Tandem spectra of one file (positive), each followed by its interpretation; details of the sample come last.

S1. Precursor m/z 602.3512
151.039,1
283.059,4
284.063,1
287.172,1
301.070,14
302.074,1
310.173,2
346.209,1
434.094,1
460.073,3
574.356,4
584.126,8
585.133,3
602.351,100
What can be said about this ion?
Tentatively destruxin B2, CC(C)CC1OC(=O)CCNC(=O)C(C)N(C)C(=O)C(C(C)C)N(C)C(=O)C(C(C)C)NC(=O)C2CCCN2C1=O or a related isomer (C29H49N5O7, [M+Na]+). Eluted at 5.3 min.
Assigned peaks: m/z 602.351 C29H49N5NaO7+ (precursor); m/z 574.356 C28H49N5NaO6+ (CO lost); m/z 310.173 C13H25N3NaO4+; m/z 287.172 C15H24N2NaO2+; m/z 151.039 C8H7O3+
Ranked candidates for C29H49N5O7 [M+Na]+: destruxin B2, CC(C)CC1OC(=O)CCNC(=O)C(C)N(C)C(=O)C(C(C)C)N(C)C(=O)C(C(C)C)NC(=O)C2CCCN2C1=O: 0.21; 3-Valinedestruxin B, CCC(C)C1NC(=O)C2CCCN2C(=O)C(CC(C)C)OC(=O)CCNC(=O)C(C)N(C)C(=O)C(C(C)C)NC1=O: 0.09; CCC(C)C1NC(=O)C2CCCN2C(=O)C(C(C)C)OC(=O)CCNC(=O)C(C)N(C)C(=O)C(C(C)C)N(C)C1=O: 0.05; CCCC1OC(=O)CCNC(=O)C(C)N(C)C(=O)C(C(C)C)N(C)C(=O)C(C(C)C)NC(=O)C2C(C)CCN2C1=O (in silico): 0.03; not listed: 0.62

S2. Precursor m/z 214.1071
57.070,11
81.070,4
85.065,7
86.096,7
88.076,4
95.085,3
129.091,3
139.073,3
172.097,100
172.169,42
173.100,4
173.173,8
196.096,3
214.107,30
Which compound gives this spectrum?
C10H16NO4+; most likely C10H15NO4 as [M+H]+. No structure assigned. Eluted at 5.3 min.
Assigned peaks: m/z 214.107 C10H16NO4+ (precursor); m/z 172.097 C8H14NO3+ (C2H2O lost); m/z 88.076 C4H10NO+; m/z 86.096 C5H12N+; m/z 85.065 C5H9O+; m/z 57.070 C4H9+

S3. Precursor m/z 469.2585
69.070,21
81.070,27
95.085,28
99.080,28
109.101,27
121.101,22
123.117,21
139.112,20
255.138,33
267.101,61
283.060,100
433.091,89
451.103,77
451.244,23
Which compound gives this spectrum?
Tentative composition C28H37O6+. A better scan would help confirm this. Eluted at 5.3 min.
Assigned peaks: m/z 283.060 C16H11O5+; m/z 267.101 C17H15O3+; m/z 255.138 C17H19O2+; m/z 139.112 C9H15O+; m/z 123.117 C9H15+; m/z 109.101 C8H13+; m/z 99.080 C6H11O+; m/z 95.085 C7H11+; m/z 81.070 C6H9+; m/z 69.070 C5H9+

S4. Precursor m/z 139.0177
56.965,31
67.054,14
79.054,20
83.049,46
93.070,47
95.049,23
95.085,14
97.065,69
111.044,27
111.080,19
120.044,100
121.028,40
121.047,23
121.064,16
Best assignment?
Likely calcium adduct ion: CaC4H7N2O+. A better scan would help confirm this. Eluted at 5.3 min.

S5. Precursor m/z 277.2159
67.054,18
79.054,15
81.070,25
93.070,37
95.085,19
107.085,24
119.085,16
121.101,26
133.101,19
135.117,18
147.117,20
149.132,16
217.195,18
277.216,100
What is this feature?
Neutral losses: C2H4O2 to 217.195. By mass alone: 149.132 C11H17+, 147.117 C11H15+, 135.117 C10H15+, 133.101 C10H13+, 119.085 C9H11+, 107.085 C8H11+, 95.085 C7H11+, 93.070 C7H9+, 81.070 C6H9+, 79.054 C6H7+, 67.054 C5H7+. Eluted at 5.3 min.

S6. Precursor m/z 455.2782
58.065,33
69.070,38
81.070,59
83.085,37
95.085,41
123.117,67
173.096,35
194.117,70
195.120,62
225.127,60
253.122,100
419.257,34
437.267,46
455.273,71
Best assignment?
Neutral losses: H2O to 437.267, 2 H2O to 419.257. By mass alone: 123.117 C9H15+, 95.085 C7H11+, 83.085 C6H11+, 81.070 C6H9+, 69.070 C5H9+, 58.065 C3H8N+. Eluted at 5.5 min.

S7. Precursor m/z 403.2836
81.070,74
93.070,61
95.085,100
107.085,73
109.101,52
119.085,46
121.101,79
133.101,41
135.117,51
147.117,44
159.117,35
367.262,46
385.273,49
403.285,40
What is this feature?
[M+H]+ of C25H38O4; best candidate, uncertain: terpestacin, CC1=CCC2(C)C(=O)C(O)=C(C(C)CO)C2CC=C(C)C(O)CCC(C)=CCC1. Eluted at 5.5 min.
Assigned peaks: m/z 403.285 C25H39O4+ (precursor); m/z 385.273 C25H37O3+ (H2O lost); m/z 367.262 C25H35O2+ (2 H2O lost); m/z 159.117 C12H15+; m/z 147.117 C11H15+; m/z 135.117 C10H15+; m/z 133.101 C10H13+; m/z 119.085 C9H11+; m/z 109.101 C8H13+; m/z 107.085 C8H11+; m/z 95.085 C7H11+; m/z 93.070 C7H9+; m/z 81.070 C6H9+
Ranked candidates for C25H38O4 [M+H]+: terpestacin, CC1=CCC2(C)C(=O)C(O)=C(C(C)CO)C2CC=C(C)C(O)CCC(C)=CCC1: 0.51; not listed: 0.49

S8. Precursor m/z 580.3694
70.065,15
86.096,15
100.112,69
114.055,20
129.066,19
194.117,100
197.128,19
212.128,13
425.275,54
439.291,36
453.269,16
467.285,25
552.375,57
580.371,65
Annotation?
[M+H]+ of C29H49N5O7; probably destruxin B2, CC(C)CC1OC(=O)CCNC(=O)C(C)N(C)C(=O)C(C(C)C)N(C)C(=O)C(C(C)C)NC(=O)C2CCCN2C1=O or a near isomer. Eluted at 5.5 min.
Assigned peaks: m/z 580.371 C29H50N5O7+ (precursor); m/z 552.375 C28H50N5O6+ (CO lost); m/z 467.285 C23H39N4O6+; m/z 453.269 C22H37N4O6+; m/z 439.291 C22H39N4O5+; m/z 425.275 C21H37N4O5+; m/z 212.128 C11H18NO3+; m/z 197.128 C10H17N2O2+; m/z 194.117 C11H16NO2+; m/z 129.066 C5H9N2O2+; m/z 114.055 C5H8NO2+; m/z 100.112 C6H14N+; m/z 86.096 C5H12N+; m/z 70.065 C4H8N+

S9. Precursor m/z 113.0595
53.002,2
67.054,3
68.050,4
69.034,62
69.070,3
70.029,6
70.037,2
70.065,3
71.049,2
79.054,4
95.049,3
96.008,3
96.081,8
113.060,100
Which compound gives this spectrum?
[M+H-H2O]+ of C6H10O3; best candidate, uncertain: (Hydroxyethyl)methacrylate, C=C(C)C(=O)OCCO. Eluted at 5.9 min.
Assigned peaks: m/z 113.060 C6H9O2+ (precursor); m/z 95.049 C6H7O+ (H2O lost); m/z 69.070 C5H9+ (CO2 lost); m/z 69.034 C4H5O+ (C2H4O lost); m/z 67.054 C5H7+ (CH2O2 lost)
Ranked candidates for C6H10O3 [M+H-H2O]+: (Hydroxyethyl)methacrylate, C=C(C)C(=O)OCCO: 0.67; not listed: 0.33

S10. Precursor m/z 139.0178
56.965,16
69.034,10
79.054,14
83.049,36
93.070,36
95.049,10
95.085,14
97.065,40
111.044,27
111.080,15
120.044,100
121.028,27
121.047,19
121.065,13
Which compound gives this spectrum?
No confident match or formula. Eluted at 6.0 min.

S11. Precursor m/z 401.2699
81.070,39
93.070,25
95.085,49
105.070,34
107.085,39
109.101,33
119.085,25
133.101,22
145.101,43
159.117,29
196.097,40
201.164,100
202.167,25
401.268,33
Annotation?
By mass alone: 159.117 C12H15+, 145.101 C11H13+, 133.101 C10H13+, 119.085 C9H11+, 109.101 C8H13+, 107.085 C8H11+, 105.070 C8H9+, 95.085 C7H11+, 93.070 C7H9+, 81.070 C6H9+. Eluted at 6.1 min.

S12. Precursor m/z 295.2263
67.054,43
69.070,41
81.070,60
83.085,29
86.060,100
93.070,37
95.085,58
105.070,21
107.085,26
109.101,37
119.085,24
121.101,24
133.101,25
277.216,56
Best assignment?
Composition C18H31O3+; not identified further. Eluted at 6.2 min.
Assigned peaks: m/z 277.216 C18H29O2+ (H2O lost); m/z 133.101 C10H13+; m/z 119.085 C9H11+; m/z 109.101 C8H13+; m/z 107.085 C8H11+; m/z 105.070 C8H9+; m/z 95.085 C7H11+; m/z 93.070 C7H9+; m/z 83.085 C6H11+; m/z 81.070 C6H9+; m/z 69.070 C5H9+; m/z 67.054 C5H7+

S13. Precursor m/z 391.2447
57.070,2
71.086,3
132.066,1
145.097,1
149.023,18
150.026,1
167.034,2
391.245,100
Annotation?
Tentative composition C21H36NaO5+. A better scan would help confirm this. Eluted at 6.2 min.
Assigned peaks: m/z 391.245 C21H36NaO5+ (precursor); m/z 167.034 C8H7O4+; m/z 149.023 C8H5O3+; m/z 71.086 C5H11+; m/z 57.070 C4H9+

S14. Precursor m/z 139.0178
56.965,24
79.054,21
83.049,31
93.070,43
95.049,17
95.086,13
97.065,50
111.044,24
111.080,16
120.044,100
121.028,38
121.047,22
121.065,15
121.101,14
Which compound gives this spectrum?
Likely calcium adduct ion: CaC4H7N2O+. A better scan would help confirm this. Eluted at 6.3 min.

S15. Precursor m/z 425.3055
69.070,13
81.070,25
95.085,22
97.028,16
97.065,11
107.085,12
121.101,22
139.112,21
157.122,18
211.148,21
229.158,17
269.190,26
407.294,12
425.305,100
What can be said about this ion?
Tentative composition C28H41O3+. A better scan would help confirm this. Eluted at 6.4 min.
Assigned peaks: m/z 425.305 C28H41O3+ (precursor); m/z 407.294 C28H39O2+ (H2O lost); m/z 269.190 C19H25O+; m/z 229.158 C16H21O+; m/z 211.148 C16H19+; m/z 157.122 C9H17O2+; m/z 139.112 C9H15O+; m/z 107.085 C8H11+; m/z 97.065 C6H9O+; m/z 97.028 C5H5O2+; m/z 95.085 C7H11+; m/z 81.070 C6H9+; m/z 69.070 C5H9+

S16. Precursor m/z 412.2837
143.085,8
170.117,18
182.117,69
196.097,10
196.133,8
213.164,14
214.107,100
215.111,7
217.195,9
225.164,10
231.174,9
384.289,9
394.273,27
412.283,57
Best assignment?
Composition C26H38NO3+; not identified further. Eluted at 6.4 min.
Assigned peaks: m/z 412.283 C26H38NO3+ (precursor); m/z 394.273 C26H36NO2+ (H2O lost); m/z 384.289 C25H38NO2+ (CO lost); m/z 231.174 C16H23O+; m/z 225.164 C17H21+; m/z 217.195 C16H25+; m/z 213.164 C16H21+; m/z 196.133 C11H18NO2+; m/z 196.097 C10H14NO3+; m/z 182.117 C10H16NO2+; m/z 170.117 C9H16NO2+; m/z 143.085 C11H11+

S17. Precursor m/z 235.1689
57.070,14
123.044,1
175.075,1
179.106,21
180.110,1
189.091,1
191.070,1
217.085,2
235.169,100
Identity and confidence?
Likely 3,5-Ditert-butyl-4-hydroxybenzaldehyde, CC(C)(C)c1cc(C=O)cc(C(C)(C)C)c1O (C15H22O2, [M+H]+). Eluted at 6.5 min.
Assigned peaks: m/z 235.169 C15H23O2+ (precursor); m/z 179.106 C11H15O2+ from *c1cc(C=O)cc(C(C)(C)C)c1O; m/z 123.044 C7H7O2+; m/z 57.070 C4H9+ from *C(C)(C)C
Ranked candidates for C15H22O2 [M+H]+: 3,5-Ditert-butyl-4-hydroxybenzaldehyde, CC(C)(C)c1cc(C=O)cc(C(C)(C)C)c1O: 0.88; 3,5-Di-tert-butylsalicylaldehyde, CC(C)(C)c1cc(C=O)c(O)c(C(C)(C)C)c1: 0.06; not listed: 0.06

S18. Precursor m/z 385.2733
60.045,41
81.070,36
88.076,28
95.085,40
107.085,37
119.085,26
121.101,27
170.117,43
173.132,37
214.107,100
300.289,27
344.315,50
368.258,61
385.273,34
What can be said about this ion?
Composition C25H37O3+; not identified further. Eluted at 6.5 min.
Assigned peaks: m/z 385.273 C25H37O3+ (precursor); m/z 173.132 C13H17+; m/z 119.085 C9H11+; m/z 107.085 C8H11+; m/z 95.085 C7H11+; m/z 81.070 C6H9+

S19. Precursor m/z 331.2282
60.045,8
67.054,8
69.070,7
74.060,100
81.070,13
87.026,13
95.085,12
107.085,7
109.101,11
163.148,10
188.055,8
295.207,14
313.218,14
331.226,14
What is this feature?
Tentative composition C18H35O3S+. A better scan would help confirm this. Eluted at 6.5 min.

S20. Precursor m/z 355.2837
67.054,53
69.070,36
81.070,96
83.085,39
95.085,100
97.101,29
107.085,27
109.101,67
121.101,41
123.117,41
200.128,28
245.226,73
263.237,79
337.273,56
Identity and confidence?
C21H39O4+; most likely C21H38O4 as [M+H]+. No structure assigned. Eluted at 6.5 min.
Assigned peaks: m/z 337.273 C21H37O3+ (H2O lost); m/z 263.237 C18H31O+ (C3H8O3 lost); m/z 245.226 C18H29+; m/z 123.117 C9H15+; m/z 109.101 C8H13+; m/z 107.085 C8H11+; m/z 97.101 C7H13+; m/z 95.085 C7H11+; m/z 83.085 C6H11+; m/z 81.070 C6H9+; m/z 69.070 C5H9+; m/z 67.054 C5H7+

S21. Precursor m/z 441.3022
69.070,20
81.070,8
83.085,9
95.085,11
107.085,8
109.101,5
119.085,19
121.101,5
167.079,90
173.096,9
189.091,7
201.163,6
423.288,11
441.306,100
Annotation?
By mass alone: 119.085 C9H11+, 109.101 C8H13+, 107.085 C8H11+, 95.085 C7H11+, 83.085 C6H11+, 81.070 C6H9+, 69.070 C5H9+. Eluted at 6.8 min.

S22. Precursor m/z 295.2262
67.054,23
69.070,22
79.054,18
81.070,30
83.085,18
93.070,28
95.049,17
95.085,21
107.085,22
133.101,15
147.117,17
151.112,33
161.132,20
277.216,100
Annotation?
Tentatively the lipid FA 18:3;O (C18H30O3, [M+H]+). Eluted at 6.9 min.
Assigned peaks: m/z 277.216 C18H29O2+ (H2O lost); m/z 161.132 C12H17+; m/z 151.112 C10H15O+; m/z 147.117 C11H15+; m/z 133.101 C10H13+; m/z 107.085 C8H11+; m/z 95.085 C7H11+; m/z 95.049 C6H7O+; m/z 93.070 C7H9+; m/z 83.085 C6H11+; m/z 81.070 C6H9+; m/z 79.054 C6H7+; m/z 69.070 C5H9+; m/z 67.054 C5H7+

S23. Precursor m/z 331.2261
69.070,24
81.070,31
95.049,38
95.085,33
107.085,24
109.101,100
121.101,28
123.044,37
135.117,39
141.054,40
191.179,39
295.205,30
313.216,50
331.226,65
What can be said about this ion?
C21H31O3+; most likely C21H30O3 as [M+H]+. No structure assigned. Eluted at 6.9 min.
Assigned peaks: m/z 331.226 C21H31O3+ (precursor); m/z 313.216 C21H29O2+ (H2O lost); m/z 295.205 C21H27O+ (2 H2O lost); m/z 191.179 C14H23+; m/z 141.054 C7H9O3+; m/z 135.117 C10H15+; m/z 123.044 C7H7O2+; m/z 109.101 C8H13+; m/z 107.085 C8H11+; m/z 95.085 C7H11+; m/z 95.049 C6H7O+; m/z 81.070 C6H9+; m/z 69.070 C5H9+

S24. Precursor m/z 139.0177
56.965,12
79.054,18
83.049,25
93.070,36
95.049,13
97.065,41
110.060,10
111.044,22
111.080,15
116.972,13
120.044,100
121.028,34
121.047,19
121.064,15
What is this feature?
Likely calcium adduct ion: CaC4H7N2O+. A better scan would help confirm this. Eluted at 7.0 min.

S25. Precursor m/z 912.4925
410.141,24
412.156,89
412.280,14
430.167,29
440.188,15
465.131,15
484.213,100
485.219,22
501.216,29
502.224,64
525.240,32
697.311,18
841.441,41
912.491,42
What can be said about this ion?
No annotation. Eluted at 7.0 min.

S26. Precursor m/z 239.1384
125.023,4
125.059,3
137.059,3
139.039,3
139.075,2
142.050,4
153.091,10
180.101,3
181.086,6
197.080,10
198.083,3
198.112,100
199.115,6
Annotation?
Tentative composition C12H19N2O3+. Eluted at 7.1 min.
Assigned peaks: m/z 198.112 C10H16NO3+ (C2H3N lost); m/z 181.086 C10H13O3+ (C2H6N2 lost); m/z 153.091 C9H13O2+ (C3H6N2O lost); m/z 142.050 C6H8NO3+ (C6H11N lost)

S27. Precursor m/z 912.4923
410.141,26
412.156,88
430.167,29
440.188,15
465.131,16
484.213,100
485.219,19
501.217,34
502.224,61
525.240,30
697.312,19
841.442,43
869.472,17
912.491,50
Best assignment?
Unknown. Eluted at 7.2 min.

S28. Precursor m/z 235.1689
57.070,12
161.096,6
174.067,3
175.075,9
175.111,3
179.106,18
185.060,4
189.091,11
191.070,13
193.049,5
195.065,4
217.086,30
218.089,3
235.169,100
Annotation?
C15H23O2+; most likely C15H22O2 as [M+H]+. No structure assigned. Eluted at 7.2 min.

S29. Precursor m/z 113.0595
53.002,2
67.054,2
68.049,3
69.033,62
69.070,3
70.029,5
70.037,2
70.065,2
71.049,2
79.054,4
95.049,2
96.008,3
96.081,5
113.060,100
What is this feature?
[M+H-H2O]+ of C6H10O3; best candidate, uncertain: (Hydroxyethyl)methacrylate, C=C(C)C(=O)OCCO. Eluted at 7.2 min.
Assigned peaks: m/z 113.060 C6H9O2+ (precursor); m/z 69.070 C5H9+ (CO2 lost); m/z 69.033 C4H5O+ (C2H4O lost)
Ranked candidates for C6H10O3 [M+H-H2O]+: (Hydroxyethyl)methacrylate, C=C(C)C(=O)OCCO: 0.67; not listed: 0.33

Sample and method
Sample origin: Alternaria
MS platform: Q Exactive
Material: fungal culture extract
Method: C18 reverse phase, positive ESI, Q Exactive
Extract: ethyl acetate
Time: 3 weeks
Data set: Chemical and Genetic Fungal Diversity
Repository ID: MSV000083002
